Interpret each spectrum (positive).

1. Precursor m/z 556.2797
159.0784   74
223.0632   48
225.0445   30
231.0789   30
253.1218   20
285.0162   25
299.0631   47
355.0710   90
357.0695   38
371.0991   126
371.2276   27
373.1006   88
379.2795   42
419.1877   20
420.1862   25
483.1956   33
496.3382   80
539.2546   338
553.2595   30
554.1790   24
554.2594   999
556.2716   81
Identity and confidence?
Formula candidates: C24H46NO11S+ (score 0.19, explains 76%). Retention time: 3.0 min.

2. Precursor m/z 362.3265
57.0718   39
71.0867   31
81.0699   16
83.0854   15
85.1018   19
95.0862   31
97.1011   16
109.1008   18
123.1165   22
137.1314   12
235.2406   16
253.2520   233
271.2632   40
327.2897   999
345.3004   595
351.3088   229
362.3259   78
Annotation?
Probably MG 17:0, C20H40O4, as [M+NH4]+. Retention time: 3.2 min.
Assigned peaks: 362.3259 precursor | 345.3004 C20H41O4+ | 327.2897 C20H39O3+ | 271.2632 C17H35O2+ | 253.2520 C17H33O+

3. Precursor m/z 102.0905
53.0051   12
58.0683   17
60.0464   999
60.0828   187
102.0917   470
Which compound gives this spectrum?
Best ion formula, uncertain: C5H12NO+. Much of the strong signal is not assigned to this ion. Retention time: 3.2 min.

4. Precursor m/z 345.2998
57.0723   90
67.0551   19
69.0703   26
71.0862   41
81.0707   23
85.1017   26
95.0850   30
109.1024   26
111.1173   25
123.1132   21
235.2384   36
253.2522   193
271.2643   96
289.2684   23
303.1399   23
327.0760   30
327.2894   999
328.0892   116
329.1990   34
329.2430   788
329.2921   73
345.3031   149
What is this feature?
Tentatively the lipid MG 17:0 (C20H40O4, [M+H]+). Retention time: 3.2 min.
Assigned peaks: 345.3031 precursor | 327.2894 C20H39O3+ | 271.2643 C17H35O2+ | 253.2522 C17H33O+ | 71.0862 C5H11+

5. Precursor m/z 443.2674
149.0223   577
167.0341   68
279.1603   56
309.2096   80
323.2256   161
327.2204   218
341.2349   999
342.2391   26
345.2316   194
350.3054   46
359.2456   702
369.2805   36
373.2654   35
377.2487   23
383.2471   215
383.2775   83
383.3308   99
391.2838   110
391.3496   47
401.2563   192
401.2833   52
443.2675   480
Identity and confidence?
Precursor loses C2H2O to 401.2563, C2H4O2 to 383.2471. Retention time: 3.2 min.

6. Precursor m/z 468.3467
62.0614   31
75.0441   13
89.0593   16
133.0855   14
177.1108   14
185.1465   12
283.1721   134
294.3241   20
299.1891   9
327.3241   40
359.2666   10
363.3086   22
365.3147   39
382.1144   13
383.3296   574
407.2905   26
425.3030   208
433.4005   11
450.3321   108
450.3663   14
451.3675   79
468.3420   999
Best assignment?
Best ion formula, uncertain: C23H51NO6P+. This scan alone may not settle the call. Retention time: 3.0 min.

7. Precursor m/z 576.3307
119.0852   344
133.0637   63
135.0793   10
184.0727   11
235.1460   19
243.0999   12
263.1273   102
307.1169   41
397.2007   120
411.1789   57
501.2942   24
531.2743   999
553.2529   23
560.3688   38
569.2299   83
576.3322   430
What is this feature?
Precursor loses C2H7N to 531.2743. Small ions: 119.0852 C9H11+. Formula candidates: C28H51NO9P+ (score 0.29, explains 85%); C35H46NO6+ (score 0.11, explains 81%). Retention time: 2.8 min.

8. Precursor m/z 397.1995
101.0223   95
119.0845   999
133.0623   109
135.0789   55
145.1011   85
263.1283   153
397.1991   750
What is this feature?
The ion is C24H29O5+. Retention time: 3.0 min.
Assigned peaks: 397.1991 precursor | 263.1283 C15H19O4+ | 145.1011 C11H13+ | 119.0845 C9H11+ | 101.0223 C4H5O3+
Candidates for C24H30O6 [M+H-H2O]+, with the chance of each: Dimethyldibenzylidene sorbitol, Cc1ccc(C2OC3COC(c4ccc(C)c(C)c4)OC3C(C(O)CO)O2)cc1C 0.21 | Cc1ccc(C)c(C2OC3COC(c4cc(C)ccc4C)OC3C(C(O)CO)O2)c1 0.04 | something else 0.75

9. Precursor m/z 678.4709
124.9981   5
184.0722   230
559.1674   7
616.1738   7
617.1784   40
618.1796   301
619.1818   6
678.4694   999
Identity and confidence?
Best ion formula, uncertain: C35H69NO9P+. Retention time: 3.2 min.

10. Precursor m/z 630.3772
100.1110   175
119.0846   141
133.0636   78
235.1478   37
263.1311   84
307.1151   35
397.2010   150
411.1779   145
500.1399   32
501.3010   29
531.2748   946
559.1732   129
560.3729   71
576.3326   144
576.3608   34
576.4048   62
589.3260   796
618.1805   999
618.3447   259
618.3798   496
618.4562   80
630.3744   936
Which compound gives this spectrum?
Small ions: 119.0846 C9H11+, 100.1110 C6H14N+. Retention time: 2.9 min.

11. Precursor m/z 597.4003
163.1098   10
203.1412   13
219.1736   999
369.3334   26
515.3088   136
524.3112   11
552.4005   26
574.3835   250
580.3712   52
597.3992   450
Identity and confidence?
Best ion formula, uncertain: C34H53N4O5+. Retention time: 3.2 min.
Assigned peaks: 597.3992 precursor | 580.3712 C34H50N3O5+ | 219.1736 C15H23O+
Candidates for C34H49N3O5 [M+NH4]+, with the chance of each: Cn1c(=O)n(Cc2cc(C(C)(C)C)c(O)c(C(C)(C)C)c2)c(=O)n(Cc2cc(C(C)(C)C)c(O)c(C(C)(C)C)c2)c1=O 0.50 | something else 0.50

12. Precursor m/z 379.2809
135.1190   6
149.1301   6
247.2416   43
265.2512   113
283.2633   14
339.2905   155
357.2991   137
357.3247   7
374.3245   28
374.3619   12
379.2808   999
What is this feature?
Best ion formula, uncertain: C21H40NaO4+. Retention time: 3.0 min.
Assigned peaks: 379.2808 precursor | 339.2905 C21H39O3+ | 283.2633 C18H35O2+ | 247.2416 C18H31+

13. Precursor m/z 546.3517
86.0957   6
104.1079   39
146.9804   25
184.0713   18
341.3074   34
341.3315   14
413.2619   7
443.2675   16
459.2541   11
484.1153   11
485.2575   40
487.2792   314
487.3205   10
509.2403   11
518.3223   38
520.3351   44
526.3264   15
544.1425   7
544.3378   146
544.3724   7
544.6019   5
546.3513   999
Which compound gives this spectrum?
Probably LPC 18:0, C26H54NO7P, as [M+Na]+. Retention time: 3.2 min.
Assigned peaks: 546.3513 precursor | 518.3223 C24H50NNaO7P+ | 487.2792 C23H45NaO7P+ | 341.3074 C24H39N+• | 146.9804 C2H5NaO4P+ | 104.1079 C5H14NO+

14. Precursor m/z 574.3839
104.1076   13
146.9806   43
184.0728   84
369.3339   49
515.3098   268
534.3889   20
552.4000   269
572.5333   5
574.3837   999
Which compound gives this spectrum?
The ion is C28H58NNaO7P+. Retention time: 3.2 min.
Assigned peaks: 574.3837 precursor | 515.3098 C25H49NaO7P+ | 369.3339 C23H45O3+ | 146.9806 C2H5NaO4P+ | 104.1076 C5H14NO+

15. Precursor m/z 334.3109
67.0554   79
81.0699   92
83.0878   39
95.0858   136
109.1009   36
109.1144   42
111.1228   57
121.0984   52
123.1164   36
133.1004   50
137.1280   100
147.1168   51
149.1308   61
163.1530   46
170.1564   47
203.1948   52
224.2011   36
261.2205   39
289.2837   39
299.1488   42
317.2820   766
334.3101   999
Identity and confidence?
The ion is C22H40NO+. This scan alone may not settle the call. Retention time: 3.3 min.
Assigned peaks: 334.3101 precursor | 317.2820 C22H37O+ | 261.2205 C18H29O+ | 224.2011 C14H26NO+ | 147.1168 C11H15+ | 133.1004 C10H13+ | 123.1164 C9H15+ | 109.1009 C8H13+ | 95.0858 C7H11+ | 81.0699 C6H9+

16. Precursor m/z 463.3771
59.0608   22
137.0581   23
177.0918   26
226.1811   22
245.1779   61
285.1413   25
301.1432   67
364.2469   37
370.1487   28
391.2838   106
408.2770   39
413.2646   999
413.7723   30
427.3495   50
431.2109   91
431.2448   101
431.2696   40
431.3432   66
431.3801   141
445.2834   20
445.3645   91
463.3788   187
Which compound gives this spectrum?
Best ion formula, uncertain: C29H51O4+. This scan alone may not settle the call. Much of the strong signal is not assigned to this ion. Retention time: 3.4 min.

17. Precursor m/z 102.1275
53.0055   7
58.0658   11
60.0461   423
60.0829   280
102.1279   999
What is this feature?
Best ion formula, uncertain: C6H16N+. Retention time: 3.0 min.

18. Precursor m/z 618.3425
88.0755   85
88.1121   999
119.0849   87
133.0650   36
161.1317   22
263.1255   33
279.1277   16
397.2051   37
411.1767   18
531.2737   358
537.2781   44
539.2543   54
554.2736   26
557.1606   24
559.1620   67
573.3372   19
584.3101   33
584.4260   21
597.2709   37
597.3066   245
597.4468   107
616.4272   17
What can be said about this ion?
Small ions: 119.0849 C9H11+, 88.1121 C5H14N+, 88.0755 C4H10NO+. Retention time: 3.0 min.

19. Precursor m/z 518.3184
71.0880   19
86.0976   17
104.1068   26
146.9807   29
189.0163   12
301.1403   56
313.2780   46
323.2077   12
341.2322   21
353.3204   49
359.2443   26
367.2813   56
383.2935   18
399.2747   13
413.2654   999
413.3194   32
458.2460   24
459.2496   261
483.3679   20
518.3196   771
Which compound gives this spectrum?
Best ion formula, uncertain: C24H50NNaO7P+. May be an in-source fragment. Retention time: 3.2 min.
Assigned peaks: 518.3196 precursor | 459.2496 C21H41NaO7P+ | 301.1403 C11H26O7P+

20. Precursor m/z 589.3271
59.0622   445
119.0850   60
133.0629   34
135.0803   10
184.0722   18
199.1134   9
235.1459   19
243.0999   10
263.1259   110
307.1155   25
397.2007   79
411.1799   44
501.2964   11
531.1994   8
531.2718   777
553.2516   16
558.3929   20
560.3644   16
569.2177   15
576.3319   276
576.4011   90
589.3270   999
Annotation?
Best ion formula, uncertain: C35H45N2O6+. Another ion of the same compound would help confirm this. Retention time: 2.8 min.
Assigned peaks: 589.3270 precursor | 531.2718 C33H39O6+ | 411.1799 C24H27O6+ | 397.2007 C24H29O5+ | 263.1259 C15H19O4+ | 119.0850 C9H11+

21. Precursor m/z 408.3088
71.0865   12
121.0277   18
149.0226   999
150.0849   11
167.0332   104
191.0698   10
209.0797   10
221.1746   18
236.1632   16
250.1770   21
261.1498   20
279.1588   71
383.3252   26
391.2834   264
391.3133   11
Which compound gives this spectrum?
Likely formula C24H38O4 ([M+NH4]+, ion C24H42NO4+). Likely class: Benzene and substituted derivatives. Retention time: 3.4 min.
Assigned peaks: 391.2834 C24H39O4+ | 279.1588 C16H23O4+ | 167.0332 C8H7O4+ | 149.0226 C8H5O3+
Candidates for C24H38O4 [M+NH4]+, with the chance of each: Bis(2-ethylhexyl) terephthalate, CCCCC(CC)COC(=O)c1ccc(C(=O)OCC(CC)CCCC)cc1 0.30 | bis(2-ethylhexyl) benzene-1,3-dicarboxylate, CCCCC(CC)COC(=O)c1cccc(C(=O)OCC(CC)CCCC)c1 0.09 | dioctyl benzene-1,4-dicarboxylate, CCCCCCCCOC(=O)c1ccc(C(=O)OCCCCCCCC)cc1 0.06 | bis(6-methylheptyl) benzene-1,3-dicarboxylate, CC(C)CCCCCOC(=O)c1cccc(C(=O)OCCCCCC(C)C)c1 0.04 | dioctyl benzene-1,3-dicarboxylate, CCCCCCCCOC(=O)c1cccc(C(=O)OCCCCCCCC)c1 0.04 | something else 0.47

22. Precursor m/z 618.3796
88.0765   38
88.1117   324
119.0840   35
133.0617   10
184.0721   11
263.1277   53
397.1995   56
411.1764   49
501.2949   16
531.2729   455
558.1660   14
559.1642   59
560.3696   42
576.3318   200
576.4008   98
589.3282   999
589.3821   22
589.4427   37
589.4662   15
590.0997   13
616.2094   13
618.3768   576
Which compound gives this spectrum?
Precursor loses C3H6 to 576.3318. Small ions: 88.1117 C5H14N+. Retention time: 2.8 min.

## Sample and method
Organism: Mus musculus
Treatment: maternal control diet, no BPA
Time: 10 months
Material: plasma
Data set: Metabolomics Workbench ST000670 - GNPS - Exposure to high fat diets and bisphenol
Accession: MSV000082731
